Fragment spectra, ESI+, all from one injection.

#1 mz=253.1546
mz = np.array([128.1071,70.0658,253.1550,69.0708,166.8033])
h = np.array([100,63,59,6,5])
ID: Ion formula probably C13H21N2O3+. Estimated probability 0.59. Elutes at 145 s.
Peaks: 69.0708: C5H9+ | 70.0658: C4H8N+ | 128.1071: C7H14NO+ | 253.1550: C13H21N2O3+ precursor

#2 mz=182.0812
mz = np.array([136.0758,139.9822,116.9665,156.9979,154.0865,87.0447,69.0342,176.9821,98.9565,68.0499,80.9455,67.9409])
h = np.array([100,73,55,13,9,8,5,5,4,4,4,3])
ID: Composition C9H12NO3+; not identified further. A better scan would help confirm this. Much of the strong signal is not assigned to this ion. Elutes at 133 s.

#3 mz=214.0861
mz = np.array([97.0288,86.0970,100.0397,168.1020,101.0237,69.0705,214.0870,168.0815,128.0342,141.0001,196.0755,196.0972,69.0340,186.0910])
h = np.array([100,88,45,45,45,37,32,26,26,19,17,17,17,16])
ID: Ion formula probably C13H12NO2+. Elutes at 151 s.

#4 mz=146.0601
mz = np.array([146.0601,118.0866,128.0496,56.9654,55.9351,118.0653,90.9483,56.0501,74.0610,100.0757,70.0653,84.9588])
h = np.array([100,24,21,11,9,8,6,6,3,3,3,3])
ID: Composition C9H8NO+; not identified further. Elutes at 108 s.

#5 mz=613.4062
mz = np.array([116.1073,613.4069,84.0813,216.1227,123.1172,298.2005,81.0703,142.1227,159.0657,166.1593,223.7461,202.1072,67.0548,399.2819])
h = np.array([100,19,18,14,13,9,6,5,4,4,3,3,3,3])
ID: Ion formula probably C32H57N2O9+. Estimated probability 0.78. Elutes at 136 s.
Peaks: 81.0703: C6H9+ | 84.0813: C5H10N+ | 116.1073: C6H14NO+ | 123.1172: C9H15+ | 142.1227: C8H16NO+ | 159.0657: C7H11O4+ | 166.1593: C11H20N+ | 216.1227: C10H18NO4+ | 613.4069: C32H57N2O9+ precursor

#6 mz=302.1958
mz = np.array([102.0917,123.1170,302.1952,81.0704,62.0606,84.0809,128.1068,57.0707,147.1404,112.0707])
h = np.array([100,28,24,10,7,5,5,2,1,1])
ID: Tentatively CC1(C)CC(OC(=O)CCC(=O)O)CC(C)(C)N1CCO (C15H27NO5, [M+H]+). Estimated probability 0.65. Elutes at 24 s.
Peaks: 62.0606: C2H8NO+ | 81.0704: C6H9+ | 84.0809: C5H10N+ | 102.0917: C5H12NO+ | 123.1170: C9H15+ | 128.1068: C7H14NO+ | 302.1952: C15H28NO5+ precursor
Possible structures for C15H27NO5 [M+H]+ (probability): 0.65 CC1(C)CC(OC(=O)CCC(=O)O)CC(C)(C)N1CCO | 0.05 CC1(C)CC(O)CC(C)(C)N1CCOC(=O)CCC(=O)O | 0.04 CCON1C(C)(C)CC(OC(=O)CCC(=O)O)CC1(C)C | 0.03 CC(O)N1C(C)(C)CC(OC(=O)CCC(=O)O)CC1(C)C | 0.23 something else

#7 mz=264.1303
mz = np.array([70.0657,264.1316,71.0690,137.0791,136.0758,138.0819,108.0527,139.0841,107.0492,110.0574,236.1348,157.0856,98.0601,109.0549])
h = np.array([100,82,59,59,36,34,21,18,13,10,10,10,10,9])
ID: Losses from the precursor: CO to 236.1348. Low-mass fragments fit 136.0758 C8H10NO+, 107.0492 C7H7O+, 98.0601 C5H8NO+. Commonly read as 136.0758 (tyrosine immonium), though other structures fit. Elutes at 60 s.

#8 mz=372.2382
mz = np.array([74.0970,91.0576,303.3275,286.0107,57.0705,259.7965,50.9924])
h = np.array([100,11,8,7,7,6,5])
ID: Ion formula probably C19H34NO6+. A better scan would help confirm this. Estimated probability 0.70. Elutes at 147 s.
Peaks: 57.0705: C4H9+ | 74.0970: C4H12N+

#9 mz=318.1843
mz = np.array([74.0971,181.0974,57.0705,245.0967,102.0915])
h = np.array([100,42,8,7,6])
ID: Formula candidates: C14H28N3O3S+ 0.58. If right, neutral C14H27N3O3S, [M+H]+. If C14H28N3O3S+: main product ions: 245.0967 C10H17N2O3S+, 181.0974 C9H13N2O2+, 102.0915 C5H12NO+, 74.0971 C4H12N+, 57.0705 C4H9+. Elutes at 27 s.

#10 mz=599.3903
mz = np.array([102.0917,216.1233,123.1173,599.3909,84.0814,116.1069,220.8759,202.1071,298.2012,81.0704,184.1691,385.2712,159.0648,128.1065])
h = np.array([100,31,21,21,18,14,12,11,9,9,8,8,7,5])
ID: Low-mass fragments fit 123.1173 C9H15+, 116.1069 C6H14NO+, 102.0917 C5H12NO+, 84.0814 C5H10N+, 81.0704 C6H9+. Commonly read as 84.0814 (lysine or pipecolate immonium), though other structures fit. Elutes at 118 s.

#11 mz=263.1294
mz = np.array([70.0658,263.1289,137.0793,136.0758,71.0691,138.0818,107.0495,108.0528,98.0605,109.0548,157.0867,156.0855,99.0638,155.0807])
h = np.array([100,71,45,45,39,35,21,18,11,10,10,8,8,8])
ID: Low-mass fragments fit 157.0867 C8H13O3+, 107.0495 C7H7O+, 98.0605 C5H8NO+, 70.0658 C4H8N+. Commonly read as 70.0658 (proline immonium), though other structures fit. Elutes at 28 s.

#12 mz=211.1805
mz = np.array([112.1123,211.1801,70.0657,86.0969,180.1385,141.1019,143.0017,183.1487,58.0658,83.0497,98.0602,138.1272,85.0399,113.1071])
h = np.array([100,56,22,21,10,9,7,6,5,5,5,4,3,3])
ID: Likely formula C12H22N2O ([M+H]+, ion C12H23N2O+). Estimated probability 0.83. Elutes at 23 s.
Peaks: 58.0658: C3H8N+ | 70.0657: C4H8N+ | 83.0497: C5H7O+ | 86.0969: C5H12N+ | 98.0602: C5H8NO+ | 112.1123: C7H14N+ (loss of C5H9NO) | 141.1019: C7H13N2O+ (loss of C5H10) | 180.1385: C11H18NO+ (loss of CH5N) | 183.1487: C10H19N2O+ (loss of C2H4) | 211.1801: C12H23N2O+ precursor

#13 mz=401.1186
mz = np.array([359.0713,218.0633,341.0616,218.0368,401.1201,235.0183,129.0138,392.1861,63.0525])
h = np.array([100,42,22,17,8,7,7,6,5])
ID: Losses from the precursor: C3H6 to 359.0713. Formula candidates: C22H23Cl2N2O+ 0.25. Elutes at 61 s.

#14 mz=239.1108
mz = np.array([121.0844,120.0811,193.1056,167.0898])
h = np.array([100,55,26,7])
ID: Composition C12H16NO4+; not identified further. What was isolated is the M+1 isotope of that ion. Elutes at 136 s.

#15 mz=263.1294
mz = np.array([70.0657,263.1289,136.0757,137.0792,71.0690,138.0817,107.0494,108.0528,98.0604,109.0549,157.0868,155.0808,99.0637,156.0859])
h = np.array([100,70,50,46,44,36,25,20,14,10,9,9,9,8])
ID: Low-mass fragments fit 107.0494 C7H7O+, 70.0657 C4H8N+. Commonly read as 70.0657 (proline immonium), though other structures fit. Elutes at 51 s.

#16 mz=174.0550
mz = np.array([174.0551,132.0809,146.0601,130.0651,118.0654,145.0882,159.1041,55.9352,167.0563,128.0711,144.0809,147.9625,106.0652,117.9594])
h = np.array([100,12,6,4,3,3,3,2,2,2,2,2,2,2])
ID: Likely formula C10H7NO2 ([M+H]+, ion C10H8NO2+). Elutes at 21 s.

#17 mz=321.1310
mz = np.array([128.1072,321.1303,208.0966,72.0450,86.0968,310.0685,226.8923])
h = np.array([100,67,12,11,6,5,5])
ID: Low-mass fragments fit 128.1072 C7H14NO+, 86.0968 C5H12N+, 72.0450 C3H6NO+. Elutes at 144 s.

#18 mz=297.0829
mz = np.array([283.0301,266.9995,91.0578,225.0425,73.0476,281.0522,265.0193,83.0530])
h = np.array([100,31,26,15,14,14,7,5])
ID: Reads as iron adduct ion (FeC10H25O4S+). Estimated probability 0.68. Elutes at 31 s.

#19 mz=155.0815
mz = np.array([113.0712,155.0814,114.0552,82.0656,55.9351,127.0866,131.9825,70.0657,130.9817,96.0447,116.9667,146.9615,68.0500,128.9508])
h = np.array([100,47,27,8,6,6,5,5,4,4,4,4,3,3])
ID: Likely formula C7H10N2O2 ([M+H]+, ion C7H11N2O2+). Estimated probability 0.85. Elutes at 50 s.
Peaks: 70.0657: C4H8N+ (loss of C3H3NO2) | 82.0656: C5H8N+ (loss of C2H3NO2) | 113.0712: C5H9N2O+ (loss of C2H2O) | 114.0552: C5H8NO2+ (loss of C2H3N) | 127.0866: C6H11N2O+ (loss of CO) | 155.0814: C7H11N2O2+ precursor

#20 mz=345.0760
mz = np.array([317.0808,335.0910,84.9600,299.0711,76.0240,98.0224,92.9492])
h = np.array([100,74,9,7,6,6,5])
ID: Ion formula probably C21H13O5+. Estimated probability 0.72. Elutes at 26 s.
Peaks: 299.0711: C20H11O3+ (loss of CH2O2) | 317.0808: C20H13O4+ (loss of CO)

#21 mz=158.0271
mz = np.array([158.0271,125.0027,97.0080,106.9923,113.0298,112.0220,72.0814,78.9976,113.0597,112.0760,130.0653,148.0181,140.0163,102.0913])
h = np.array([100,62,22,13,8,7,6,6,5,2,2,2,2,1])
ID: Ion formula probably C6H8NO2S+. The call may need more than this one scan. Elutes at 26 s.

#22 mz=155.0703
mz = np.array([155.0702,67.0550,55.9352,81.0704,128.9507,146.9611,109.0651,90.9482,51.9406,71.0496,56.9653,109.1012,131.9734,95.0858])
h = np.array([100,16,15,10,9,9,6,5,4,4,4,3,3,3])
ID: Losses from the precursor: CH2O2 to 109.0651, C2H2O3 to 81.0704. Low-mass fragments fit 109.0651 C7H9O+, 95.0858 C7H11+, 81.0704 C6H9+, 71.0496 C4H7O+. Elutes at 112 s.

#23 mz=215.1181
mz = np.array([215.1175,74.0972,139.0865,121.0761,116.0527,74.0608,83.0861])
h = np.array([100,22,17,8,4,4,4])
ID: Likely formula C13H14N2O ([M+H]+, ion C13H15N2O+). Estimated probability 0.96. Elutes at 168 s.
Peaks: 74.0608: C3H8NO+ | 83.0861: C6H11+ | 121.0761: C7H9N2+ (loss of C6H6O) | 139.0865: C7H11N2O+ (loss of C6H4) | 215.1175: C13H15N2O+ precursor
Possible structures for C13H14N2O [M+H]+ (probability): 0.11 4-[(5,6-dimethylpyrazin-2-yl)methyl]phenol, Cc1ncc(Cc2ccc(O)cc2)nc1C | 0.05 Cc1cnc(C)c(Cc2ccc(O)cc2)n1 (in silico) | 0.84 something else

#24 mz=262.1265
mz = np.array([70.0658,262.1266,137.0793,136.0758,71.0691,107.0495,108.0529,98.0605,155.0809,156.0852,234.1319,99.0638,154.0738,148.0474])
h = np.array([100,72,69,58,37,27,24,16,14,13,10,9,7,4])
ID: [M+H]+ of C14H16N2O3: cyclo(tyrosyl-prolyl), O=C1NC(Cc2ccc(O)cc2)C(=O)N2CCCC12, or an isomer much like it. Likely class: Carboxylic acids and derivatives. What was isolated is the M+1 isotope of that ion. Estimated probability 0.93. Elutes at 34 s.

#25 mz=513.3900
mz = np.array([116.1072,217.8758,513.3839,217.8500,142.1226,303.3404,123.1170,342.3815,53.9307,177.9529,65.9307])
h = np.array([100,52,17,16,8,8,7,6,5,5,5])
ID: Ion formula probably C28H53N2O6+. Estimated probability 0.72. Elutes at 109 s.
Peaks: 116.1072: C6H14NO+ | 123.1170: C9H15+ | 142.1226: C8H16NO+
Possible structures for C28H52N2O6 [M+H]+ (probability): 0.23 CCCON1C(C)(C)CC(OC(=O)CCC(=O)OC2CC(C)(C)N(OCCC)C(C)(C)C2)CC1(C)C | 0.12 CC(C)ON1C(C)(C)CC(OC(=O)CCC(=O)OC2CC(C)(C)N(OC(C)C)C(C)(C)C2)CC1(C)C | 0.65 something else

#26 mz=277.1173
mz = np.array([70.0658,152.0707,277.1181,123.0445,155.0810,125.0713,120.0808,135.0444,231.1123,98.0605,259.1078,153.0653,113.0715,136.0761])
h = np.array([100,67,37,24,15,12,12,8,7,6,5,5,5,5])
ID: Tentatively JS-3, O=C1NC(Cc2ccc(O)c(O)c2)C(=O)N2CCCC12 or a related isomer (C14H16N2O4, [M+H]+). Likely class: Carboxylic acids and derivatives. Estimated probability 0.63. Elutes at 59 s.
Peaks: 70.0658: C4H8N+ | 98.0605: C5H8NO+ | 113.0715: C5H9N2O+ | 120.0808: C8H10N+ | 123.0445: C7H7O2+ | 125.0713: C6H9N2O+ | 135.0444: C8H7O2+ | 136.0761: C8H10NO+ | 152.0707: C8H10NO2+ | 153.0653: C7H9N2O2+ | 155.0810: C7H11N2O2+ | 231.1123: C13H15N2O2+ (loss of CH2O2) | 259.1078: C14H15N2O3+ (loss of H2O) | 277.1181: C14H17N2O4+ precursor
Possible structures for C14H16N2O4 [M+H]+ (probability): 0.63 JS-3, O=C1NC(Cc2ccc(O)c(O)c2)C(=O)N2CCCC12 | 0.37 something else

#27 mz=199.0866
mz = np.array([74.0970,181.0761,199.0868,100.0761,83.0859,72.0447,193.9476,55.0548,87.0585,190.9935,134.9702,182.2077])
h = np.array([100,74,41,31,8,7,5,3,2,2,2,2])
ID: Likely formula C12H10N2O ([M+H]+, ion C12H11N2O+). Elutes at 74 s.

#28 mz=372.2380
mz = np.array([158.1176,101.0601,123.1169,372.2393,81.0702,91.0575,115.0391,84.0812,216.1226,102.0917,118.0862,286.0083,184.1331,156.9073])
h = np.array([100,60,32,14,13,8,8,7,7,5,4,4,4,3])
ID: Formula candidates: C19H34NO6+ 0.89. If C19H34NO6+: fragments: 216.1226 C10H18NO4+, 158.1176 C8H16NO2+, 123.1169 C9H15+, 118.0862 C5H12NO2+, 115.0391 C5H7O3+, 102.0917 C5H12NO+, 101.0601 C5H9O2+, 84.0812 C5H10N+, 81.0702 C6H9+. Elutes at 121 s.

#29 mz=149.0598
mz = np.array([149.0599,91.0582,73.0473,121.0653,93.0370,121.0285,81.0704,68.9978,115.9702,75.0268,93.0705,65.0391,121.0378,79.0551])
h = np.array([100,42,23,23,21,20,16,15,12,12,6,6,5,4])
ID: Composition C9H9O2+; not identified further. Elutes at 105 s.

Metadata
The study covers: Botrytis cinerea, Bacillus subtilis
Instrument: Q Exactive HF
Run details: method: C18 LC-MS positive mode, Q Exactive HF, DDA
Title: Botrytis-Bacillus - Interaction
Tags: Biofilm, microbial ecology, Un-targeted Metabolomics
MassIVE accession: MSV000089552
